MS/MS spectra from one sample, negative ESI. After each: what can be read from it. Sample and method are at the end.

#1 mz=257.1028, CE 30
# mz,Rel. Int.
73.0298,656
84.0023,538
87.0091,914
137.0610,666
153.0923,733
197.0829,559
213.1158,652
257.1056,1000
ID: Tentative composition C12H17O6-. The spectrum may be mixed. tR 14.2 min.
Peaks: 257.1056 = C12H17O6- precursor; 153.0923 = C9H13O2- (C3H4O4 lost); 137.0610 = C8H9O2- (C4H8O4 lost); 87.0091 = C3H3O3- (C9H14O3 lost); 73.0298 = C3H5O2- (C9H12O4 lost)

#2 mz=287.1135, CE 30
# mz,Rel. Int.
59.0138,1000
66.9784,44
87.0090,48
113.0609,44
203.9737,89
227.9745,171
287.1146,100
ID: Tentative composition C13H19O7-. The spectrum may be mixed. tR 14.2 min.
Peaks: 287.1146 = C13H19O7- precursor; 113.0609 = C6H9O2- (C7H10O5 lost); 87.0090 = C3H3O3-; 59.0138 = C2H3O2-

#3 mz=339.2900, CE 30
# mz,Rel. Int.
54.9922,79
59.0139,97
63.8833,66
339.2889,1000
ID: Tentative composition C21H39O3-. The spectrum may be mixed. tR 14.2 min.

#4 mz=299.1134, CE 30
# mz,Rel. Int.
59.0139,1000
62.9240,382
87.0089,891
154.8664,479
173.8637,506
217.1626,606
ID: Tentative composition C14H19O7-. The spectrum may be mixed. tR 14.2 min.

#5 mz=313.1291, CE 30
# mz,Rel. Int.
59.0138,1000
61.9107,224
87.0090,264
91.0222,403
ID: Tentative composition C15H21O7-. A better scan would help confirm this. The spectrum may be mixed. tR 14.2 min.
Peaks: 87.0090 = C3H3O3-; 59.0138 = C2H3O2-

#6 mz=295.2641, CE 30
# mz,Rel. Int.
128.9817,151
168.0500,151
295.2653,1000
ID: Ion formula C19H35O2-; adduct and structure open. May be an in-source fragment. The spectrum may be mixed. tR 14.2 min.

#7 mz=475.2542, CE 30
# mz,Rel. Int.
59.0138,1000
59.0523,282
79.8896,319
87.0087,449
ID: Ion formula C23H39O10-; adduct and structure open. A better scan would help confirm this. The spectrum may be mixed. tR 14.2 min.
Peaks: 87.0087 = C3H3O3-; 59.0138 = C2H3O2-

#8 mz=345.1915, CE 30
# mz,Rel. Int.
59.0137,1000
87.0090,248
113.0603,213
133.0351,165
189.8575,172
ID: Tentative composition C17H29O7-. The spectrum may be mixed. tR 14.2 min.
Peaks: 113.0603 = C6H9O2-; 87.0090 = C3H3O3-; 59.0137 = C2H3O2-

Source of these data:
Organism or sample type: Caenorhabditis elegans
Acquired on: Thermo Orbitrap ID-X Tribrid
Preparation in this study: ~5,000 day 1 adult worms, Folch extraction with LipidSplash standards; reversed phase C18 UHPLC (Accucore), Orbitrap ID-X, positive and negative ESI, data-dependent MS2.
Time: day 1 adult
Material: whole worms (day 1 adults)
Genotype: wild type
Method: negative mode lipidomics, C18
Medium: NGM plates with OP50, 51 mM NaCl
Data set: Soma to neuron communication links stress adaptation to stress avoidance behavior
